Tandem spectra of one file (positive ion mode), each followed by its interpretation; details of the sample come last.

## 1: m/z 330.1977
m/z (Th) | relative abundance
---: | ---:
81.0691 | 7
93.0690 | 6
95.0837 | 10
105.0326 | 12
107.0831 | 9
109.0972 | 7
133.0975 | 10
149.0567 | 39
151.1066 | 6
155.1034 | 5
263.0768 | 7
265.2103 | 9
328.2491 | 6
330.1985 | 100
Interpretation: Fragments with one fitting formula: 151.1066 C5H15N2O3+. RT = 333 s

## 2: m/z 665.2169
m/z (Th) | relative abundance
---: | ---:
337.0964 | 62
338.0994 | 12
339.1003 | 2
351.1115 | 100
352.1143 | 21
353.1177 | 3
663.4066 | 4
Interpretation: Candidate ion formulas, none certain: C42H33O8+ (score 0.14, explains 88%). RT = 381 s

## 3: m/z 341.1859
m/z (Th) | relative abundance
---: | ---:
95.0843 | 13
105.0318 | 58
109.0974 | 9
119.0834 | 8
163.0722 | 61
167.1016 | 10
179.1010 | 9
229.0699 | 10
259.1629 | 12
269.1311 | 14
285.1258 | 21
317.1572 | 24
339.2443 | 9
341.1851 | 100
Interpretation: Neutral losses: C4H8 to 285.1258. RT = 353 s

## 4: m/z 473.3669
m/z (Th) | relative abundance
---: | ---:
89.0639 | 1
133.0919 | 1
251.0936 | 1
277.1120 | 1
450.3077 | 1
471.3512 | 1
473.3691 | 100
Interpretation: Best ion formula, uncertain: C30H49O4+. RT = 442 s

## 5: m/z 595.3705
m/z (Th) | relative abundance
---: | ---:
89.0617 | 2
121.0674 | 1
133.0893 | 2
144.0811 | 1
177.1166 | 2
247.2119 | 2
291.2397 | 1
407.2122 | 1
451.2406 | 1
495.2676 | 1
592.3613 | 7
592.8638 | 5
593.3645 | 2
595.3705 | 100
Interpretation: Fragments with one fitting formula: 89.0617 C4H9O2+. Possible markers: 89.0617 (polyethylene glycol unit). RT = 420 s

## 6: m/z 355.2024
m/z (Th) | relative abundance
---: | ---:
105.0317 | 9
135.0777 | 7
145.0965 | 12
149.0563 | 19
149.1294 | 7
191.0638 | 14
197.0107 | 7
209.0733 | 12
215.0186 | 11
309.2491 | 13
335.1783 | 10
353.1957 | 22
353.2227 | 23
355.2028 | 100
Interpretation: Best ion formula, uncertain: C21H27N2O3+. RT = 338 s

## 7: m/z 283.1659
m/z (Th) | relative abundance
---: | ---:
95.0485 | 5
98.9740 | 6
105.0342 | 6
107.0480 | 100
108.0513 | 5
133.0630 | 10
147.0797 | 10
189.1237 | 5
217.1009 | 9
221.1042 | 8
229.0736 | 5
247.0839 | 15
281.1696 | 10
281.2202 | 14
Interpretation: Candidate ion formulas, none certain: C14H23N2O4+ (score 0.11, explains 49%). RT = 252 s

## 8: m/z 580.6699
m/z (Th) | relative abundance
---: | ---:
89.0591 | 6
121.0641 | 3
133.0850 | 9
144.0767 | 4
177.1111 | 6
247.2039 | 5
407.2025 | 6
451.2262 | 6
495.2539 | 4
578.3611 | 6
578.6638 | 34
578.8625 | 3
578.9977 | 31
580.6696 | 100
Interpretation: Fragments with one fitting formula: 89.0591 C4H9O2+. Possible markers: 89.0591 (polyethylene glycol unit). RT = 412 s

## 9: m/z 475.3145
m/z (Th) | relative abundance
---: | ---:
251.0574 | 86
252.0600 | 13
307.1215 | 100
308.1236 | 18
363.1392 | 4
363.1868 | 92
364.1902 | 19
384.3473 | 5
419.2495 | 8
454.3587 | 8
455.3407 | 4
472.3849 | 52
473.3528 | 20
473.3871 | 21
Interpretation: Best ion formula, uncertain: C34H39N2+. RT = 470 s

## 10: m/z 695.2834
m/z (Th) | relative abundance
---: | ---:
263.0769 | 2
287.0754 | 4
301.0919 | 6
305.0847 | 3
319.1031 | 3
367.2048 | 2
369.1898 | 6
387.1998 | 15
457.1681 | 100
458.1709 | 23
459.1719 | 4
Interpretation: Candidate ion formulas, none certain: C41H43O10+ (score 0.15, explains 93%). RT = 278 s

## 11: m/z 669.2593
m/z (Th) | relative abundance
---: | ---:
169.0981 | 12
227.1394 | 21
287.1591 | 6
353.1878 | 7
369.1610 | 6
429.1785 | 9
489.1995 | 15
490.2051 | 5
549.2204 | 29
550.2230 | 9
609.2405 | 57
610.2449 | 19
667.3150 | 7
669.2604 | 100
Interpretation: Neutral losses: C2H4O2 to 609.2405, C6H12O6 to 489.1995. RT = 317 s

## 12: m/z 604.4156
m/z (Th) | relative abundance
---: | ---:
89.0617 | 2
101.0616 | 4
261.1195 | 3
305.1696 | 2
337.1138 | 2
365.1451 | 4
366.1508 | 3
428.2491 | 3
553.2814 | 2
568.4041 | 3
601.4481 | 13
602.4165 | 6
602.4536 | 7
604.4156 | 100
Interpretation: Fragments with one fitting formula: 101.0616 C5H9O2+, 89.0617 C4H9O2+. Possible markers: 89.0617 (polyethylene glycol unit). RT = 521 s

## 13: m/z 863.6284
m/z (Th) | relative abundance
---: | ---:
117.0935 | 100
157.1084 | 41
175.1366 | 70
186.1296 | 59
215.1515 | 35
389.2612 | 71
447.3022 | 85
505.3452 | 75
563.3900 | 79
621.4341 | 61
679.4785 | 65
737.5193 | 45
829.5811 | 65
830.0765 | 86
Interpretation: Unassigned. RT = 607 s

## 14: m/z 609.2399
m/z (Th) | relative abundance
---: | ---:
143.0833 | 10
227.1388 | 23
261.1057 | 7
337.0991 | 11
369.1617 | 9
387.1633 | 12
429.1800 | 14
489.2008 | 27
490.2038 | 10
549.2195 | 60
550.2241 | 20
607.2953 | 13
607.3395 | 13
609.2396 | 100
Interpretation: Neutral losses: C2H4O2 to 549.2195, C6H12O6 to 429.1800. RT = 315 s

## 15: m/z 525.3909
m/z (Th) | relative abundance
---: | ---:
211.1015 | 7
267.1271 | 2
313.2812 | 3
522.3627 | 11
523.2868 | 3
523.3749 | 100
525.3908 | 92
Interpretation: Candidate ion formulas, none certain: C29H53N2O6+ (score 0.15, explains 74%). RT = 515 s

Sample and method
Organism: Homo sapiens
Acquired on: impact
Method: C18 reverse phase, positive ESI, Bruker Maxis Impact
Extract: methanol-water (1:1)
Material: feces
Clinical group: healthy
Project: SEED Grants - - Fecal
